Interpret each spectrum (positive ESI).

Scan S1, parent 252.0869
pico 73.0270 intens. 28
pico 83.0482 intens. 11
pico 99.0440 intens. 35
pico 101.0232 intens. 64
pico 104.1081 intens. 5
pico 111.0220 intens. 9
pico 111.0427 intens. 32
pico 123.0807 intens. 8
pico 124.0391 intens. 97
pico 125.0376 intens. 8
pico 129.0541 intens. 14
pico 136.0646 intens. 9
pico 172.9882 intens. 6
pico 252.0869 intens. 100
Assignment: Ion formula probably C12H14NO5+. A better scan would help confirm this. RT = 20 s.
Fragment ions: m/z 83.0482 C5H7O+ | m/z 99.0440 C5H7O2+ | m/z 101.0232 C4H5O3+ | m/z 123.0807 C8H11O+ | m/z 124.0391 C6H6NO2+ | m/z 129.0541 C6H9O3+ | m/z 252.0869 C12H14NO5+ precursor

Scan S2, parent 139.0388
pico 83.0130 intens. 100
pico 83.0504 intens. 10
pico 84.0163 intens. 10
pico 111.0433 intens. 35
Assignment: Ion C7H7O3+, likely [M+H]+ of C7H6O3; structure open. RT = 31 s.
Fragment ions: m/z 83.0130 C4H3O2+ | m/z 111.0433 C6H7O2+

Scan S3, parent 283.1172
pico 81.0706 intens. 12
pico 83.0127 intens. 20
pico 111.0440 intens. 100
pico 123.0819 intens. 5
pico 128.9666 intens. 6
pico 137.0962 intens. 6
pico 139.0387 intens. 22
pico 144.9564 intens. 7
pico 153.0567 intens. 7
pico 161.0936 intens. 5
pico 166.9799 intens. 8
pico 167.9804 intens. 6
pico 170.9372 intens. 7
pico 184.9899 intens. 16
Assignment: The ion is C14H19O6+. A better scan would help confirm this. RT = 54 s.
Fragment ions: m/z 81.0706 C6H9+ | m/z 83.0127 C4H3O2+ | m/z 111.0440 C6H7O2+ | m/z 137.0962 C9H13O+ | m/z 139.0387 C7H7O3+

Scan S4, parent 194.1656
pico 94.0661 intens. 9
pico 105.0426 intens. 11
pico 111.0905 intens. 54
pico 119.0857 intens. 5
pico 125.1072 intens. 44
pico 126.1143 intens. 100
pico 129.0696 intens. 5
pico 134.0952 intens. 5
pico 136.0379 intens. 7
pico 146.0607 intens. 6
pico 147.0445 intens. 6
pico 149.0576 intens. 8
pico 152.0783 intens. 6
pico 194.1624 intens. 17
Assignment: Ion formula probably C11H20N3+. This spectrum alone may not be enough to confirm it. RT = 83 s.
Fragment ions: m/z 119.0857 C9H11+ | m/z 125.1072 C7H13N2+

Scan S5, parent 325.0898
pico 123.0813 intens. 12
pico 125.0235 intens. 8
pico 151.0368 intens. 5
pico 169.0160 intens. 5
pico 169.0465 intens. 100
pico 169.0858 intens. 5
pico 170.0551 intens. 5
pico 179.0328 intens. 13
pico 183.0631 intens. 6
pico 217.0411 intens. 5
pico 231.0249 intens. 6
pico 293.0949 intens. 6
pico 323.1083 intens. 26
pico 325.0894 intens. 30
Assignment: Ion C13H18NaO8+, likely [M+Na]+ of C13H18O8; structure open. RT = 136 s.
Fragment ions: m/z 123.0813 C8H11O+ | m/z 125.0235 C6H5O3+ | m/z 151.0368 C6H8NaO3+ | m/z 169.0465 C6H10NaO4+ | m/z 169.0858 C9H13O3+ | m/z 179.0328 C9H7O4+ | m/z 183.0631 C7H12NaO4+ | m/z 325.0894 C13H18NaO8+ precursor

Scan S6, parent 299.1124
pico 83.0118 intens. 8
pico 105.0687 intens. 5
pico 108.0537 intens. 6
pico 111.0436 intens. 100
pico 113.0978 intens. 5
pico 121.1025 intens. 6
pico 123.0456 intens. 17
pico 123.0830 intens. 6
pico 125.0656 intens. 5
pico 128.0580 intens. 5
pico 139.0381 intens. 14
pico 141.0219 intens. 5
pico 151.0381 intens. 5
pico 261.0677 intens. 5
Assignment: Ion formula probably C14H19O7+. RT = 145 s.
Fragment ions: m/z 83.0118 C4H3O2+ | m/z 111.0436 C6H7O2+ | m/z 139.0381 C7H7O3+ | m/z 151.0381 C8H7O3+

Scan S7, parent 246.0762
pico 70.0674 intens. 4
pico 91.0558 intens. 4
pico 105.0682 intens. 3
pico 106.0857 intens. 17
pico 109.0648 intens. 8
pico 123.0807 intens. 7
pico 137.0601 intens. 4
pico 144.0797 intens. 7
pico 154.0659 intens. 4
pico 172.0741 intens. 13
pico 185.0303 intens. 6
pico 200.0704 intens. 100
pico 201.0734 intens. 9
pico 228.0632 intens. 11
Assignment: Losses from the precursor: CH2O2 to 200.0704. Formula candidates: C13H12NO4+ (score 0.93, explains 42%). If right, neutral C13H11NO4, [M+H]+. Under C13H12NO4+: peaks explained: 200.0704 C12H10NO2+, 154.0659 C11H8N+, 144.0797 C10H10N+, 109.0648 C7H9O+. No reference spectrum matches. RT = 146 s

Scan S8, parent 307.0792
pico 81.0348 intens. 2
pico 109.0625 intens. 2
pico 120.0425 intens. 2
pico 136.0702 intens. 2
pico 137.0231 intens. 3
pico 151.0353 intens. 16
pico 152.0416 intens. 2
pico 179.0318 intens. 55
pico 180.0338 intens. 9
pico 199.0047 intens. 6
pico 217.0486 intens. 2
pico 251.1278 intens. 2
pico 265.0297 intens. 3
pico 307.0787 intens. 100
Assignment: Ion formula probably C13H16NaO7+. A better scan would help confirm this. RT = 149 s.
Fragment ions: m/z 109.0625 C5H10NaO+ | m/z 137.0231 C7H5O3+ | m/z 179.0318 C7H8NaO4+ | m/z 307.0787 C13H16NaO7+ precursor

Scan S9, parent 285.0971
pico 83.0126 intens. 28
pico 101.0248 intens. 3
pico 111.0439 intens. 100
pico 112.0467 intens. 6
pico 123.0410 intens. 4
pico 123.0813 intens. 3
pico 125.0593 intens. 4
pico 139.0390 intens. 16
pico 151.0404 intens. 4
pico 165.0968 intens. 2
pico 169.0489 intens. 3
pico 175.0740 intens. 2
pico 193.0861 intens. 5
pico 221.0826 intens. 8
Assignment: Ion C13H17O7+, likely [M+H]+ of C13H16O7; structure open. RT = 151 s.
Fragment ions: m/z 83.0126 C4H3O2+ | m/z 111.0439 C6H7O2+ | m/z 139.0390 C7H7O3+ | m/z 193.0861 C11H13O3+

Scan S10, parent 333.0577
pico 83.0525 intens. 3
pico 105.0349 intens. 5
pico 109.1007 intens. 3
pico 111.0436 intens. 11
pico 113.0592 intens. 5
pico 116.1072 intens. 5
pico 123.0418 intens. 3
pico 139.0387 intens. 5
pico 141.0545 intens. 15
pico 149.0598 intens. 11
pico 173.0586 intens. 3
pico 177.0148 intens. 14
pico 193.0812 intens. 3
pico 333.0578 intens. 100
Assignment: By mass alone: 141.0545 C7H9O3+, 139.0387 C7H7O3+, 116.1072 C6H14NO+, 113.0592 C6H9O2+, 111.0436 C6H7O2+, 109.1007 C8H13+. No confident formula. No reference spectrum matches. RT = 154 s

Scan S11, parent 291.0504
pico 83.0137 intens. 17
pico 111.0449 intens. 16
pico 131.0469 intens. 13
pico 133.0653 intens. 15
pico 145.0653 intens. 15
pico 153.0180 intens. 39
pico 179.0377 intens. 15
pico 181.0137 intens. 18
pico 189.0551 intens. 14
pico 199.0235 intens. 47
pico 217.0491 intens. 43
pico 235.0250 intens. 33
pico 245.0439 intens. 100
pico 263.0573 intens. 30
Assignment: Ion C14H11O7+, likely [M+H]+ of C14H10O7; structure open. RT = 154 s.
Fragment ions: m/z 111.0449 C6H7O2+ | m/z 145.0653 C10H9O+ | m/z 153.0180 C7H5O4+ | m/z 181.0137 C8H5O5+ | m/z 189.0551 C11H9O3+ | m/z 199.0235 C8H7O6+ | m/z 217.0491 C12H9O4+ | m/z 245.0439 C13H9O5+

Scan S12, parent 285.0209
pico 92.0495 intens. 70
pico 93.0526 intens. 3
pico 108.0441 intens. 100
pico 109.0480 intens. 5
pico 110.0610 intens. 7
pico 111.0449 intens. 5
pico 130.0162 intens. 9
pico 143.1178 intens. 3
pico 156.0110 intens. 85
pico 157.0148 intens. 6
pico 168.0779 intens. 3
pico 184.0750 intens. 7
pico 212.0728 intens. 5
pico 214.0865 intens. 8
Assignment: Likely Sulfachloropyridazine, Nc1ccc(S(=O)(=O)Nc2ccc(Cl)nn2)cc1 (C10H9ClN4O2S, [M+H]+). Likely class: Benzene and substituted derivatives. RT = 166 s.
Fragment ions: m/z 92.0495 C6H6N+ (piece *c1ccc(N)cc1) | m/z 108.0441 C6H6NO+ | m/z 111.0449 C6H7O2+ | m/z 130.0162 C4H5ClN3+ (piece *Nc1ccc(Cl)nn1) | m/z 156.0110 C6H6NO2S+ (piece *S(=O)(=O)c1ccc(N)cc1)
Ranked candidates for C10H9ClN4O2S [M+H]+: Sulfachloropyridazine, Nc1ccc(S(=O)(=O)Nc2ccc(Cl)nn2)cc1, p=87% | Sulfaclozine, Nc1ccc(S(=O)(=O)Nc2cncc(Cl)n2)cc1, p=4% | other, p=9%

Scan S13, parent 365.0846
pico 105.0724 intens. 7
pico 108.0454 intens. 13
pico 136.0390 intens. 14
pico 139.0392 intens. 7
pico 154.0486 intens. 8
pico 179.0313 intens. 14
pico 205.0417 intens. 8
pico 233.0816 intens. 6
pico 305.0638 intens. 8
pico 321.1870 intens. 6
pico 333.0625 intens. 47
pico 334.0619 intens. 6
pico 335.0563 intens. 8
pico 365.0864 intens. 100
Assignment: Losses from the precursor: C2H4O2 to 305.0638. By mass alone: 139.0392 C7H7O3+. No confident formula. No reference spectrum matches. RT = 169 s

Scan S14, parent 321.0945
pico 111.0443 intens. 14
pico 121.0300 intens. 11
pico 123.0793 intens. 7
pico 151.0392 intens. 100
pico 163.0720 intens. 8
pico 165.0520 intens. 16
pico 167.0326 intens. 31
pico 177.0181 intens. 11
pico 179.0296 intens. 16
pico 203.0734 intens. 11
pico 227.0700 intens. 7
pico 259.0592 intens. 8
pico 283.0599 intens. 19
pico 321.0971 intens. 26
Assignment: Ion formula probably C14H18NaO7+. RT = 171 s.
Fragment ions: m/z 111.0443 C6H7O2+ | m/z 151.0392 C8H7O3+ | m/z 163.0720 C8H12NaO2+ | m/z 165.0520 C7H10NaO3+ | m/z 177.0181 C9H5O4+ | m/z 227.0700 C14H11O3+ | m/z 321.0971 C14H18NaO7+ precursor

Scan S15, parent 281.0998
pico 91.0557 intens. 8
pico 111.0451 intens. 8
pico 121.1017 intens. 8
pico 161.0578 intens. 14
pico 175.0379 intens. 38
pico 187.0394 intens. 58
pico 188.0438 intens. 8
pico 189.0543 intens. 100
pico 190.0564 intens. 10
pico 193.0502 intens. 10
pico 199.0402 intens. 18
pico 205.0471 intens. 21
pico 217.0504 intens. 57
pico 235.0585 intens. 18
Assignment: Ion formula probably C12H18NaO6+. This ion alone may not settle the call. RT = 171 s.
Fragment ions: m/z 121.1017 C9H13+ | m/z 161.0578 C8H10NaO2+ | m/z 175.0379 C10H7O3+ | m/z 189.0543 C11H9O3+ | m/z 193.0502 C10H9O4+ | m/z 205.0471 C9H10NaO4+

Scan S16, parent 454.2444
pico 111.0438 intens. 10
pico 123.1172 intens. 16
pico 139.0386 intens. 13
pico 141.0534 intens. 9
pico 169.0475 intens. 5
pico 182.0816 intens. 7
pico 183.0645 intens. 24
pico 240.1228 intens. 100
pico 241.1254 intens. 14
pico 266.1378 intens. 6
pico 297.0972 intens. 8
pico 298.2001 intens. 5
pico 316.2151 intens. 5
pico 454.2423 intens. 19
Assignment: By mass alone: 139.0386 C7H7O3+, 123.1172 C9H15+, 111.0438 C6H7O2+. No confident formula. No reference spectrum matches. RT = 173 s

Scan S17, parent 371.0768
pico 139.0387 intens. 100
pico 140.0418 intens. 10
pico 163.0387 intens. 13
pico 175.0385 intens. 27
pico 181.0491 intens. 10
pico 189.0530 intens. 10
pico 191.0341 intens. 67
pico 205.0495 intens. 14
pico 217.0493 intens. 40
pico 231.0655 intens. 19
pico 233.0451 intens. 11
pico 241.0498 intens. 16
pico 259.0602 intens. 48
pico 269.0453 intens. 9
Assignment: Ion formula probably C19H15O8+. RT = 180 s.
Fragment ions: m/z 139.0387 C7H7O3+ | m/z 163.0387 C9H7O3+ | m/z 175.0385 C10H7O3+ | m/z 181.0491 C9H9O4+ | m/z 191.0341 C10H7O4+ | m/z 205.0495 C11H9O4+ | m/z 217.0493 C12H9O4+ | m/z 231.0655 C13H11O4+ | m/z 233.0451 C12H9O5+ | m/z 241.0498 C14H9O4+ | m/z 259.0602 C14H11O5+

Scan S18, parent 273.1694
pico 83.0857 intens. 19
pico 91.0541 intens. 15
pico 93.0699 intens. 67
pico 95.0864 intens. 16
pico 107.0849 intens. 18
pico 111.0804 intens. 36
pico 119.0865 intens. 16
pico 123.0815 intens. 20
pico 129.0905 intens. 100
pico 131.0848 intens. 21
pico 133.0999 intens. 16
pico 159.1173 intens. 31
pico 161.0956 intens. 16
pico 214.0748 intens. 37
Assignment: Ion formula probably C14H25O5+. RT = 188 s.
Fragment ions: m/z 83.0857 C6H11+ | m/z 91.0541 C7H7+ | m/z 93.0699 C7H9+ | m/z 95.0864 C7H11+ | m/z 107.0849 C8H11+ | m/z 111.0804 C7H11O+ | m/z 129.0905 C7H13O2+ | m/z 131.0848 C10H11+ | m/z 159.1173 C12H15+ | m/z 161.0956 C11H13O+

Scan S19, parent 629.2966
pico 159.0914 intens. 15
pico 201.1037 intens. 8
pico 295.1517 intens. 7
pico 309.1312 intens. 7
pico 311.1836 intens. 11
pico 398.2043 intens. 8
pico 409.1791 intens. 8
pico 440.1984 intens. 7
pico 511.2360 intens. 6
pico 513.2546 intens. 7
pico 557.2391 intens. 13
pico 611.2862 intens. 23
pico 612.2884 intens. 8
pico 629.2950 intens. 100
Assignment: Losses from the precursor: H2O to 611.2862. By mass alone: 159.0914 C10H11N2+. Commonly read as 159.0914 (tryptophan immonium), though other structures fit. No confident formula. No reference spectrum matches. RT = 189 s

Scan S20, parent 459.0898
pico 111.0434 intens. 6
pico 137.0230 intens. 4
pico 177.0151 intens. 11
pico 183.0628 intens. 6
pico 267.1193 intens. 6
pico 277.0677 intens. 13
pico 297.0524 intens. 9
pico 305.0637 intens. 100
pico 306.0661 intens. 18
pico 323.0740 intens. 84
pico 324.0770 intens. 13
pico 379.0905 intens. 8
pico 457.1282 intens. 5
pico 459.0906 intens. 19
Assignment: Ion C20H20NaO11+, likely [M+Na]+ of C20H20O11; structure open. RT = 193 s.
Fragment ions: m/z 111.0434 C6H7O2+ | m/z 137.0230 C7H5O3+ | m/z 177.0151 C7H6NaO4+ | m/z 183.0628 C7H12NaO4+ | m/z 277.0677 C12H14NaO6+ | m/z 305.0637 C13H14NaO7+ | m/z 323.0740 C13H16NaO8+ | m/z 459.0906 C20H20NaO11+ precursor

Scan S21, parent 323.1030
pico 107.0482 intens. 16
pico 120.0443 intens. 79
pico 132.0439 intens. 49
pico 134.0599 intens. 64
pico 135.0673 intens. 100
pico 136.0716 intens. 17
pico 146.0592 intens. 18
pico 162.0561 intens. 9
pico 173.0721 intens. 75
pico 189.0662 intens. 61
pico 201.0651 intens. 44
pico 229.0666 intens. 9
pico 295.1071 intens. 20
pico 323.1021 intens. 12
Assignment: Ion C18H15N2O4+, likely [M+H]+ of C18H14N2O4; structure open. RT = 196 s.
Fragment ions: m/z 107.0482 C7H7O+ | m/z 120.0443 C7H6NO+ | m/z 132.0439 C8H6NO+ | m/z 134.0599 C8H8NO+ | m/z 135.0673 C8H9NO+• | m/z 146.0592 C9H8NO+ | m/z 189.0662 C10H9N2O2+ | m/z 201.0651 C11H9N2O2+ | m/z 295.1071 C17H15N2O3+ | m/z 323.1021 C18H15N2O4+ precursor
Ranked candidates for C18H14N2O4 [M+H]+: 3,6-bis[(4-hydroxyphenyl)methylidene]piperazine-2,5-dione, O=c1[nH]c(=Cc2ccc(O)cc2)c(=O)[nH]c1=Cc1ccc(O)cc1, p=26% | 3,6-bis[(3-hydroxyphenyl)methylidene]piperazine-2,5-dione, O=c1[nH]c(=Cc2cccc(O)c2)c(=O)[nH]c1=Cc1cccc(O)c1, p=4% | other, p=70%

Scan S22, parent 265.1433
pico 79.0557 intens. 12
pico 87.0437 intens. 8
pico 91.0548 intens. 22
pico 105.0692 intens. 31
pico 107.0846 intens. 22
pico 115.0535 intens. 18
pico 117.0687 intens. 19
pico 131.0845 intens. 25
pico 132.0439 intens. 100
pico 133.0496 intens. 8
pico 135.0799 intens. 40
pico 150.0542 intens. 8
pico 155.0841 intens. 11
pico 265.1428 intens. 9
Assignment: The ion is C15H21O4+. RT = 197 s.
Fragment ions: m/z 87.0437 C4H7O2+ | m/z 91.0548 C7H7+ | m/z 105.0692 C8H9+ | m/z 107.0846 C8H11+ | m/z 115.0535 C9H7+ | m/z 131.0845 C10H11+ | m/z 135.0799 C9H11O+ | m/z 265.1428 C15H21O4+ precursor

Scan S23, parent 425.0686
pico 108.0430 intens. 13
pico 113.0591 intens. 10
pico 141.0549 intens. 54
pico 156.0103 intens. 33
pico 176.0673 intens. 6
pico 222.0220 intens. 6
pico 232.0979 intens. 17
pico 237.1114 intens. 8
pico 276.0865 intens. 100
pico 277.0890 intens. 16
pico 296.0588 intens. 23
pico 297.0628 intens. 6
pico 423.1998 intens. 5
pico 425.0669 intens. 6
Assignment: By mass alone: 141.0549 C7H9O3+. Formula candidates: C17H18ClN4O5S+ (score 0.08, explains 91%). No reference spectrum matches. RT = 197 s

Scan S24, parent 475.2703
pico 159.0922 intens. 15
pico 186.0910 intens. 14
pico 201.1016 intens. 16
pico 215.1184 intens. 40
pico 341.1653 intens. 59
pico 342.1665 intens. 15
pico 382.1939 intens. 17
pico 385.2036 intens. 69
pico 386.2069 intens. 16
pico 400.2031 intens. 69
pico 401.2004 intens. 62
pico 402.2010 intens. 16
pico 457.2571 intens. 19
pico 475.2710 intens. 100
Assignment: Ion C28H35N4O3+, likely [M+H]+ of C28H34N4O3; structure open. RT = 200 s.
Fragment ions: m/z 159.0922 C10H11N2+ | m/z 186.0910 C12H12NO+ | m/z 201.1016 C12H13N2O+ | m/z 215.1184 C13H15N2O+ | m/z 341.1653 C23H21N2O+ | m/z 385.2036 C26H27NO2+• | m/z 475.2710 C28H35N4O3+ precursor

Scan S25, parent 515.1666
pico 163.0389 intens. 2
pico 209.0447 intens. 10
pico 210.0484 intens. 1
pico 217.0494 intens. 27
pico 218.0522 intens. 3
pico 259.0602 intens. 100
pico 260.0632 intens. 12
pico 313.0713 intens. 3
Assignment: Formula candidates: C25H27N2O10+ (score 0.62, explains 94%). Under C25H27N2O10+: fragment formulas: 259.0602 C14H11O5+, 217.0494 C12H9O4+, 209.0447 C10H9O5+. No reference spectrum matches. RT = 205 s

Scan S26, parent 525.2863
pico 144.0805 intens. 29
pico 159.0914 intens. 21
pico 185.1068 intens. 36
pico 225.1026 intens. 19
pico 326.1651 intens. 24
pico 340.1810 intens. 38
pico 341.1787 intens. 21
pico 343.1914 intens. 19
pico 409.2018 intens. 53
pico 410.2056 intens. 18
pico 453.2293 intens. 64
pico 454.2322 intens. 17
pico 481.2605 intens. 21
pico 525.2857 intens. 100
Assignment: By mass alone: 159.0914 C10H11N2+, 144.0805 C10H10N+. Commonly read as 159.0914 (tryptophan immonium), though other structures fit. No confident formula. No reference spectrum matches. RT = 209 s

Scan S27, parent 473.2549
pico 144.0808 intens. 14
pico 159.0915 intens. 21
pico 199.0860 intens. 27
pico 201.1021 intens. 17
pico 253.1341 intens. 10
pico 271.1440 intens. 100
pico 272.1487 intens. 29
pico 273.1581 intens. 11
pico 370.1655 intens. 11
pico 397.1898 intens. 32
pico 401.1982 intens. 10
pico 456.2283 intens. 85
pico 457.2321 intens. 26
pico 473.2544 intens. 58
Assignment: Ion formula probably C28H33N4O3+. RT = 214 s.
Fragment ions: m/z 144.0808 C10H10N+ | m/z 159.0915 C10H11N2+ | m/z 199.0860 C12H11N2O+ | m/z 201.1021 C12H13N2O+ | m/z 253.1341 C16H17N2O+ | m/z 271.1440 C16H19N2O2+ | m/z 397.1898 C26H25N2O2+ | m/z 456.2283 C28H30N3O3+ | m/z 473.2544 C28H33N4O3+ precursor

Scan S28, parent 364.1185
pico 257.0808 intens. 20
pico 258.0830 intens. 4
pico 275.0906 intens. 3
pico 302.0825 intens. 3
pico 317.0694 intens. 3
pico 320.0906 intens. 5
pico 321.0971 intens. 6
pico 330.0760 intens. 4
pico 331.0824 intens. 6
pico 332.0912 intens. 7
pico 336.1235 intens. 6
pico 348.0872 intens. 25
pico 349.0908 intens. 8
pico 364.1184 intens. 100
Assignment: Ion C21H18NO5+, likely [M+H]+ of C21H17NO5; structure open. RT = 214 s.
Fragment ions: m/z 257.0808 C15H13O4+ | m/z 275.0906 C15H15O5+ | m/z 320.0906 C19H14NO4+ | m/z 330.0760 C20H12NO4+ | m/z 331.0824 C20H13NO4+• | m/z 332.0912 C20H14NO4+ | m/z 336.1235 C20H18NO4+ | m/z 348.0872 C20H14NO5+ | m/z 364.1184 C21H18NO5+ precursor
Ranked candidates for C21H17NO5 [M+H]+: COc1ccc2cc3c(O)[nH]cc3c(-c3ccc4c(c3)OCO4)c2c1OC, p=8% | 2,3,13-trimethoxy-[1,3]benzodioxolo[5,6-c]phenanthridine, COc1cc2c(OC)nc3c4cc5c(cc4ccc3c2cc1OC)OCO5, p=4% | other, p=88%

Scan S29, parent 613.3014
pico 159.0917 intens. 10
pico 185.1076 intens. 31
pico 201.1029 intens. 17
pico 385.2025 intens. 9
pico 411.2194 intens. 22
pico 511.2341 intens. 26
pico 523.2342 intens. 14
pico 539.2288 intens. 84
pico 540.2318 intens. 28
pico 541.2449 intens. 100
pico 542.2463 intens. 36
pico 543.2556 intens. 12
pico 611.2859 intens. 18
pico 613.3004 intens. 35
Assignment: Ion formula probably C35H41N4O6+. RT = 217 s.
Fragment ions: m/z 159.0917 C10H11N2+ | m/z 185.1076 C12H13N2+ | m/z 201.1029 C12H13N2O+ | m/z 385.2025 C24H25N4O+ | m/z 411.2194 C28H29NO2+• | m/z 511.2341 C30H31N4O4+ | m/z 523.2342 C31H31N4O4+ | m/z 539.2288 C31H31N4O5+ | m/z 541.2449 C31H33N4O5+ | m/z 613.3004 C35H41N4O6+ precursor

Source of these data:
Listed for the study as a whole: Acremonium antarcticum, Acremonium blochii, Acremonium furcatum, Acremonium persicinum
Acquired on: impact HD
Preparation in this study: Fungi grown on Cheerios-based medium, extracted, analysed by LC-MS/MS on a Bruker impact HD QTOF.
Medium: Cheerios-based medium
Method: LC-MS/MS, Bruker impact HD
Data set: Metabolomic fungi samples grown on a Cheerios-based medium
Keywords: Metabolomic, fungi, Microbes, Cheerios
